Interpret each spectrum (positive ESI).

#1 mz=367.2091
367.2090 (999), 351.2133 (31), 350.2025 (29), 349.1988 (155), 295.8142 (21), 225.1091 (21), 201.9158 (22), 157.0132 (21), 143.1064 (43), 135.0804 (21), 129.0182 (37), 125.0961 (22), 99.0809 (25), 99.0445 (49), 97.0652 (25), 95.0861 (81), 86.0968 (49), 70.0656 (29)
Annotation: Losses from the precursor: H2O to 349.1988. Low-mass fragments fit 157.0132 C6H5O5+, 135.0804 C9H11O+, 129.0182 C5H5O4+, 125.0961 C8H13O+, 99.0809 C6H11O+, 99.0445 C5H7O2+, 97.0652 C6H9O+, 95.0861 C7H11+, 86.0968 C5H12N+, 70.0656 C4H8N+. Often a marker: 86.0968 (leucine or isoleucine immonium), 70.0656 (proline immonium); isomers are possible. No confident formula. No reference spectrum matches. Eluted at 2.8 min.

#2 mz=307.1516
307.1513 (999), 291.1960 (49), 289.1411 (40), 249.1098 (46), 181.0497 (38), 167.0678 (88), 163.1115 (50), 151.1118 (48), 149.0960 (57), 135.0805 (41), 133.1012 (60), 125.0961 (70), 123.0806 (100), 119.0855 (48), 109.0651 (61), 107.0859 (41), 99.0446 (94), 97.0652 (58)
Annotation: C15H24NaO5+; most likely C15H24O5 as [M+Na]+. No structure assigned. Eluted at 2.8 min.
Assigned peaks: 97.0652: C6H9O+; 99.0446: C5H7O2+; 107.0859: C8H11+; 109.0651: C7H9O+; 119.0855: C9H11+; 123.0806: C8H11O+; 125.0961: C8H13O+; 133.1012: C10H13+; 135.0805: C9H11O+; 149.0960: C10H13O+; 151.1118: C10H15O+; 163.1115: C11H15O+; 167.0678: C7H12NaO3+; 181.0497: C9H9O4+; 249.1098: C12H18NaO4+ (loss of C3H6O); 289.1411: C15H22NaO4+ (loss of H2O); 307.1513: C15H24NaO5+ (precursor)

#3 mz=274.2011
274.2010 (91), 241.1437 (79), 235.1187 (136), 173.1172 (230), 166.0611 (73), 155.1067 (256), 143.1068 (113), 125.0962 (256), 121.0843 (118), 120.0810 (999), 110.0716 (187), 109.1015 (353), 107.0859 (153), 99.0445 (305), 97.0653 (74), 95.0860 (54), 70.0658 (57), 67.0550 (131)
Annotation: Tentative composition C14H28NO4+. Eluted at 2.7 min.
Assigned peaks: 67.0550: C5H7+; 95.0860: C7H11+; 97.0653: C6H9O+; 99.0445: C5H7O2+; 107.0859: C8H11+; 109.1015: C8H13+; 125.0962: C8H13O+; 143.1068: C8H15O2+; 155.1067: C9H15O2+; 173.1172: C9H17O3+; 274.2010: C14H28NO4+ (precursor)

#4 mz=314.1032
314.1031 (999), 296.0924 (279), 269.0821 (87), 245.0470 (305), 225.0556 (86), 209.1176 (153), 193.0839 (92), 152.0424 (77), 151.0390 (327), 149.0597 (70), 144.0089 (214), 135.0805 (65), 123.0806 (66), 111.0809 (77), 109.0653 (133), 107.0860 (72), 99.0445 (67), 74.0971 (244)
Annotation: C12H21NNaO5S+; most likely C12H21NO5S as [M+Na]+. No structure assigned. Class: Carboxylic acids and derivatives. A better scan would help confirm this. Eluted at 2.8 min.
Assigned peaks: 74.0971: C4H12N+; 99.0445: C5H7O2+; 107.0860: C8H11+; 109.0653: C7H9O+; 111.0809: C7H11O+; 123.0806: C8H11O+; 135.0805: C9H11O+; 149.0597: C9H9O2+; 151.0390: C8H7O3+; 193.0839: C9H14NaO3+; 209.1176: C12H17O3+; 225.0556: C9H14NaO3S+ (loss of C3H7NO2); 269.0821: C11H18NaO4S+ (loss of CH3NO); 296.0924: C12H19NNaO4S+ (loss of H2O); 314.1031: C12H21NNaO5S+ (precursor)

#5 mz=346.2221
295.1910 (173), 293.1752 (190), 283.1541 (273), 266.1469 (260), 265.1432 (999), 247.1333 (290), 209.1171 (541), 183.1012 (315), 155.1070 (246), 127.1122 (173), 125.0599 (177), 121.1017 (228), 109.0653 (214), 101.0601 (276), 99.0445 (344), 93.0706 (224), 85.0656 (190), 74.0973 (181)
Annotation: C17H32NO6+; most likely C17H28O6 as [M+NH4]+. No structure assigned. Eluted at 2.7 min.
Assigned peaks: 85.0656: C5H9O+; 93.0706: C7H9+; 99.0445: C5H7O2+; 101.0601: C5H9O2+; 109.0653: C7H9O+; 121.1017: C9H13+; 125.0599: C7H9O2+; 127.1122: C8H15O+; 155.1070: C9H15O2+; 183.1012: C10H15O3+; 247.1333: C15H19O3+ (loss of C2H13NO3); 265.1432: C15H21O4+ (loss of C2H11NO2); 283.1541: C15H23O5+ (loss of C2H9NO); 293.1752: C17H25O4+ (loss of 2 H2O + NH3)

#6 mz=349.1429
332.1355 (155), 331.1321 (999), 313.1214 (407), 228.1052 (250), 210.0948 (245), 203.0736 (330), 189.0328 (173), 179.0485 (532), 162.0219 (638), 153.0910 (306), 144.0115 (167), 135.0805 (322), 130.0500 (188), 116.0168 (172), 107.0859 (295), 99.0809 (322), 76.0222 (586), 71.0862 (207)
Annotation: C14H25N2O6S+; most likely C14H24N2O6S as [M+H]+. No structure assigned. Class: Carboxylic acids and derivatives. Eluted at 2.8 min.
Possible structures for C14H24N2O6S [M+H]+ (probability): CCCCCC(=O)C(CC(=O)O)SCC(N)C(=O)NCC(=O)O (in silico): 10%; other: 90%
Assigned peaks: 71.0862: C5H11+; 76.0222: C2H6NS+; 99.0809: C6H11O+; 107.0859: C8H11+; 116.0168: C4H6NOS+; 130.0500: C5H8NO3+; 135.0805: C9H11O+; 144.0115: C5H6NO2S+; 153.0910: C9H13O2+; 162.0219: C5H8NO3S+; 179.0485: C5H11N2O3S+; 189.0328: C6H9N2O3S+; 203.0736: C9H15O3S+; 210.0948: C11H16NOS+; 228.1052: C11H18NO2S+; 331.1321: C14H23N2O5S+ (loss of H2O)

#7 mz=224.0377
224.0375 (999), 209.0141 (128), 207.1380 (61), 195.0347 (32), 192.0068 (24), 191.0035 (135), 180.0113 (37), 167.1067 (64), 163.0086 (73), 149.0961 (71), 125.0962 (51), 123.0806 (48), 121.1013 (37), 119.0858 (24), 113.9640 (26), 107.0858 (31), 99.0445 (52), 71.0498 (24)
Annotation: C10H10NO3S+; most likely C10H9NO3S as [M+H]+. No structure assigned. Eluted at 2.7 min.
Assigned peaks: 71.0498: C4H7O+; 99.0445: C5H7O2+; 113.9640: C3NO2S+; 163.0086: C8H5NOS+•; 180.0113: C8H6NO2S+ (loss of C2H4O); 191.0035: C9H5NO2S+•; 195.0347: C9H9NO2S+•; 209.0141: C9H7NO3S+•; 224.0375: C10H10NO3S+ (precursor)

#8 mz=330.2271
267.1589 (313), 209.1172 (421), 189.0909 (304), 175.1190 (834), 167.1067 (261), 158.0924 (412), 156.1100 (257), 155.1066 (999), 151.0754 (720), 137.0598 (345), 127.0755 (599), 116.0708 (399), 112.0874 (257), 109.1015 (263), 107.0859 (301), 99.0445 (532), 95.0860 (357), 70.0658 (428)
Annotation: Composition C17H32NO5+; not identified further. A better scan would help confirm this. Eluted at 2.8 min.
Assigned peaks: 95.0860: C7H11+; 99.0445: C5H7O2+; 107.0859: C8H11+; 109.1015: C8H13+; 127.0755: C7H11O2+; 137.0598: C8H9O2+; 151.0754: C9H11O2+; 155.1066: C9H15O2+; 167.1067: C10H15O2+; 267.1589: C15H23O4+ (loss of C2H9NO)

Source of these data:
Sample origin: Homo sapiens
Instrument: Q Exactive
Study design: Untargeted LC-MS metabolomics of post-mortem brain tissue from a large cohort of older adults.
Material: brain tissue
Study: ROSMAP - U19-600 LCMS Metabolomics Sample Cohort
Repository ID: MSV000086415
